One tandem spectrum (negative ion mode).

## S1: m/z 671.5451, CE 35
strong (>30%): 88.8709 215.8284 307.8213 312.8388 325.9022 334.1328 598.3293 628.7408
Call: Reads as inorganic or metal-containing ion. Confidence 0.65. RT 9.2 min.

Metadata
Organism: Homo sapiens
Acquired on: Obitrap ID-X Tribrid
Sample: clinical group: deceased body donor; method: HILIC, negative ESI, metabolomics; material: tibial bone; time: 219 days post-mortem; decomposition stage: Skeletonised
Dataset: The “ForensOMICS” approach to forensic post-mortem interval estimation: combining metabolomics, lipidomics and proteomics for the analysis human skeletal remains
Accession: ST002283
